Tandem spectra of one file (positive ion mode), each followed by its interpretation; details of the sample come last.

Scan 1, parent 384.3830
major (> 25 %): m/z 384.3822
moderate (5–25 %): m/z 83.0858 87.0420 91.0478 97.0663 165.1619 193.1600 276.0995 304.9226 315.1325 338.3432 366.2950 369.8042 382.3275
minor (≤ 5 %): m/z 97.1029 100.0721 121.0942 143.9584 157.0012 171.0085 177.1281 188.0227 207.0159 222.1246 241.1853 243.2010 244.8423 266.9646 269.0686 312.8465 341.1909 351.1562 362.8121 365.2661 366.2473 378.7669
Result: Tentative composition C24H50NO2+. RT = 11.7 min

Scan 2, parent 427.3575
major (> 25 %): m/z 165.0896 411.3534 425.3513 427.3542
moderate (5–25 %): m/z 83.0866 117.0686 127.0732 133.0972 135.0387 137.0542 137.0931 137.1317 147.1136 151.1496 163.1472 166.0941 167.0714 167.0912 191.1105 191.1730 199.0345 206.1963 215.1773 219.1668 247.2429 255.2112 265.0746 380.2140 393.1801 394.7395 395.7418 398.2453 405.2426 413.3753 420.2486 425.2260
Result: Tentative composition C29H47O2+. This scan alone may not settle the call. RT = 11.7 min

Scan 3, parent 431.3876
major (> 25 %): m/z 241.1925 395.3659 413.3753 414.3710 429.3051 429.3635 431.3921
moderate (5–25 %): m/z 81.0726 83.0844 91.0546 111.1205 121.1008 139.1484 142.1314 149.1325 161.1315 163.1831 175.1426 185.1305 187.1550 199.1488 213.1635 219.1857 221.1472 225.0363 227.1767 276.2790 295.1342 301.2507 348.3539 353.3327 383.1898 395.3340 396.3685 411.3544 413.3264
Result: Composition C29H51O2+; not identified further. RT = 11.7 min

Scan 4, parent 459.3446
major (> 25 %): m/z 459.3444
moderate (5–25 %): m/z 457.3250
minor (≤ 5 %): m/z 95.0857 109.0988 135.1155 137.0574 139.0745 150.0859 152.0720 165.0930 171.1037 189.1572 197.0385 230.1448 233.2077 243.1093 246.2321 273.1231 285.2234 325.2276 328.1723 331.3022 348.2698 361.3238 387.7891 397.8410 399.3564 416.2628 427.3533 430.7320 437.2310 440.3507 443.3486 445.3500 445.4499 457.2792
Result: Tentative composition C29H47O4+. May be an in-source fragment. RT = 11.8 min

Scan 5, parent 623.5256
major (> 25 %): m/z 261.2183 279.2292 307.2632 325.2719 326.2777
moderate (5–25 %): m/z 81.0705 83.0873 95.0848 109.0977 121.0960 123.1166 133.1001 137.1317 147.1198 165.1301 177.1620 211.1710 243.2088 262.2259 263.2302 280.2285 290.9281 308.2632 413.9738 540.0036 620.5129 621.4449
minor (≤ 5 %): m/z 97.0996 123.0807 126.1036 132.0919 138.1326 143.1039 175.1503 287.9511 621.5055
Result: Tentative composition C38H71O6+. This scan alone may not settle the call. (p = 0.62). RT = 11.8 min.
Assigned peaks: 81.0705: C6H9+; 95.0848: C7H11+; 123.0807: C8H11O+; 123.1166: C9H15+; 133.1001: C10H13+; 137.1317: C10H17+; 243.2088: C18H27+; 307.2632: C20H35O2+; 325.2719: C20H37O3+
Possible structures for C38H70O6 [M+H]+ (probability): CCCCCCC(O)CC=CCCCCCCCC(=O)OCCOC(=O)CCCCCCCC=CCC(O)CCCCCC: 20%; other: 80%

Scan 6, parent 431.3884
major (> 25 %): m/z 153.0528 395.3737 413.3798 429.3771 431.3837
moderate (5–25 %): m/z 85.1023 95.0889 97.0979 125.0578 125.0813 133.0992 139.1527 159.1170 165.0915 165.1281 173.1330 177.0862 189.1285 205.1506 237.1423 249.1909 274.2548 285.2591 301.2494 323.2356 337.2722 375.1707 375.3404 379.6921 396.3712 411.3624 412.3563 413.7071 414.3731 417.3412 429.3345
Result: Tentative composition C29H51O2+. RT = 11.8 min

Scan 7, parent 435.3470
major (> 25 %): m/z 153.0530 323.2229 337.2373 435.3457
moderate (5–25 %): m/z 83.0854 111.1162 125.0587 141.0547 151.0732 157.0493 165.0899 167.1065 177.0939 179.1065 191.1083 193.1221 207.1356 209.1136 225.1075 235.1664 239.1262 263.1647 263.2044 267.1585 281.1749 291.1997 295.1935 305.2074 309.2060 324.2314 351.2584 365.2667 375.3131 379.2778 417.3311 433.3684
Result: Tentative composition C27H47O4+. This scan alone may not settle the call. RT = 11.8 min

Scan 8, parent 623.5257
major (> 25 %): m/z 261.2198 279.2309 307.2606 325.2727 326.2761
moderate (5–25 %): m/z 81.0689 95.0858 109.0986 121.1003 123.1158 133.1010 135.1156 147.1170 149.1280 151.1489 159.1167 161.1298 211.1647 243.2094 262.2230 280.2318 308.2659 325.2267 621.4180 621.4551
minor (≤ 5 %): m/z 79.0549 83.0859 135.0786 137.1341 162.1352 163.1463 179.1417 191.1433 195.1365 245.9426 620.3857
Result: Tentative composition C38H71O6+. This scan alone may not settle the call. (p = 0.63). RT = 11.8 min.
Assigned peaks: 81.0689: C6H9+; 83.0859: C6H11+; 95.0858: C7H11+; 121.1003: C9H13+; 123.1158: C9H15+; 133.1010: C10H13+; 135.1156: C10H15+; 147.1170: C11H15+; 159.1167: C12H15+; 179.1417: C12H19O+; 195.1365: C12H19O2+; 243.2094: C18H27+; 261.2198: C18H29O+; 279.2309: C18H31O2+; 307.2606: C20H35O2+; 325.2727: C20H37O3+
Possible structures for C38H70O6 [M+H]+ (probability): CCCCCCC(O)CC=CCCCCCCCC(=O)OCCOC(=O)CCCCCCCC=CCC(O)CCCCCC: 20%; other: 80%

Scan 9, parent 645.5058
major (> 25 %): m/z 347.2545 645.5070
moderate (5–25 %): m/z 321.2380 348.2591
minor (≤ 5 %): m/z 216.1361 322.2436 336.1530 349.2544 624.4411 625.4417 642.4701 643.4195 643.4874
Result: Tentative composition C38H70NaO6+. (p = 0.76). RT = 11.8 min.
Assigned peaks: 321.2380: C18H34NaO3+; 347.2545: C20H36NaO3+; 645.5070: precursor
Possible structures for C38H70O6 [M+Na]+ (probability): CCCCCCCCC1OC1CCCCCCCC(=O)OCCOC(=O)CCCCCCCC1OC1CCCCCCCC: 16%; CCCCCCC(O)CC=CCCCCCCCC(=O)OCCOC(=O)CCCCCCCC=CCC(O)CCCCCC: 14%; other: 70%

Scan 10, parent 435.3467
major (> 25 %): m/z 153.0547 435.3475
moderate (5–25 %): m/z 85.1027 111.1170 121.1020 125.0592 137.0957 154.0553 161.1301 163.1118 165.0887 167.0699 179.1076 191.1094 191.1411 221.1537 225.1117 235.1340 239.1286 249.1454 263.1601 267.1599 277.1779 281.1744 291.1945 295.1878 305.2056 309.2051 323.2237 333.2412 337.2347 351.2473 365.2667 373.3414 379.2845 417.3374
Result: Tentative composition C27H47O4+. (p = 0.78). RT = 11.8 min.
Assigned peaks: 111.1170: C8H15+; 125.0592: C7H9O2+; 137.0957: C9H13O+; 153.0547: C8H9O3+; 163.1118: C11H15O+; 167.0699: C9H11O3+; 221.1537: C14H21O2+; 225.1117: C12H17O4+; 277.1779: C17H25O3+; 281.1744: C16H25O4+; 291.1945: C18H27O3+; 295.1878: C17H27O4+; 309.2051: C18H29O4+; 333.2412: C21H33O3+; 337.2347: C20H33O4+; 365.2667: C22H37O4+; 379.2845: C23H39O4+; 435.3475: precursor

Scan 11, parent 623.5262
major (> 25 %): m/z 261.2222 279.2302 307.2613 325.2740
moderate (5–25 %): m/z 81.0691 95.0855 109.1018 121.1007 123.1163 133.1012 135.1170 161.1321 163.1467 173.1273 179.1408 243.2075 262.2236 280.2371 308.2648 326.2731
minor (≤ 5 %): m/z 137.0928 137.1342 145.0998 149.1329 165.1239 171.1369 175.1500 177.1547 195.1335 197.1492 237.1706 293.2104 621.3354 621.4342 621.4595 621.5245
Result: Tentative composition C38H71O6+. This scan alone may not settle the call. (p = 0.64). RT = 11.8 min.
Assigned peaks: 81.0691: C6H9+; 95.0855: C7H11+; 121.1007: C9H13+; 123.1163: C9H15+; 133.1012: C10H13+; 135.1170: C10H15+; 161.1321: C12H17+; 163.1467: C12H19+; 279.2302: C18H31O2+; 307.2613: C20H35O2+; 325.2740: C20H37O3+
Possible structures for C38H70O6 [M+H]+ (probability): CCCCCCC(O)CC=CCCCCCCCC(=O)OCCOC(=O)CCCCCCCC=CCC(O)CCCCCC: 20%; other: 80%

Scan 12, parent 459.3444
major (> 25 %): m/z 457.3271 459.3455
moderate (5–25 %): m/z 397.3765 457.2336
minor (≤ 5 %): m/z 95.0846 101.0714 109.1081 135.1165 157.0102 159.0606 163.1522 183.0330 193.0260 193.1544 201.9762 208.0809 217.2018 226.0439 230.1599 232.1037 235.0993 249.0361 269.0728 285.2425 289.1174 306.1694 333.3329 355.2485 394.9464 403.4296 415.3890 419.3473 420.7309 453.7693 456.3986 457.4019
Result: Tentative composition C29H47O4+. May be an in-source fragment. RT = 11.8 min

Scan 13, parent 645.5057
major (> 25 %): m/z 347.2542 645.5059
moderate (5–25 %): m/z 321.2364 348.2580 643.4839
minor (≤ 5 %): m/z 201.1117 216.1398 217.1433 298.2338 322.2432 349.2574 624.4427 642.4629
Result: Tentative composition C38H70NaO6+. (p = 0.76). RT = 11.8 min.
Assigned peaks: 347.2542: C20H36NaO3+; 645.5059: precursor
Possible structures for C38H70O6 [M+Na]+ (probability): CCCCCCCCC1OC1CCCCCCCC(=O)OCCOC(=O)CCCCCCCC1OC1CCCCCCCC: 16%; CCCCCCC(O)CC=CCCCCCCCC(=O)OCCOC(=O)CCCCCCCC=CCC(O)CCCCCC: 14%; other: 70%

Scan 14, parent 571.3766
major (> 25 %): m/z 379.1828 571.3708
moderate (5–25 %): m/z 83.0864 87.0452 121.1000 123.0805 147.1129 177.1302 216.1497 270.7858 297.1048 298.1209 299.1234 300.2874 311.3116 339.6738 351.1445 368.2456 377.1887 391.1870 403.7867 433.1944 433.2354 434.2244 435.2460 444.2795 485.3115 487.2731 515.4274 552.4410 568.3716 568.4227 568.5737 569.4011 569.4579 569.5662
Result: By mass alone: 123.0805 C8H11O+, 121.1000 C9H13+. No formula scored well. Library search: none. RT = 11.8 min

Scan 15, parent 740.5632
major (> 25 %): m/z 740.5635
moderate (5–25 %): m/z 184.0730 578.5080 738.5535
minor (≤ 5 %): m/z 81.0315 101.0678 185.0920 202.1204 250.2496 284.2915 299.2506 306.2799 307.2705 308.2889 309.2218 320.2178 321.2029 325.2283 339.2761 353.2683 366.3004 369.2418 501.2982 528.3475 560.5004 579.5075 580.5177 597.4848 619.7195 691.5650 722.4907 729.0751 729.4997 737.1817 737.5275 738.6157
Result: Precursor loses C6H10O5 to 578.5080, C6H12O6 to 560.5004. No formula scored well. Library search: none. RT = 11.9 min

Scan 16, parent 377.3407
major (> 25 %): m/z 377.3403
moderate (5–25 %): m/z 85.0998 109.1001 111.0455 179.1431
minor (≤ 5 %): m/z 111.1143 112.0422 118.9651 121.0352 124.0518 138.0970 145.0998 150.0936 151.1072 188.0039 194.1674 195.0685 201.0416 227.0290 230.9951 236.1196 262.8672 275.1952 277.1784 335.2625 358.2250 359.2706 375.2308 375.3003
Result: By mass alone: 151.1072 C5H15N2O3+, 145.0998 C11H13+, 109.1001 C8H13+. No formula scored well. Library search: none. RT = 11.9 min

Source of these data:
Species: Mus musculus
MS platform: maXis
Study design: Metabolomics of a mouse model of autism induced by maternal immune stimulation (poly I:C) in pregnant mice, with offspring or dams carrying or not Streptococcus colonization. Many tissues and biofluids (feces, brain, liver, placenta, intestine, serum, urine) were sampled.
Material: feces
Treatment: saline, Streptococcus
Dataset: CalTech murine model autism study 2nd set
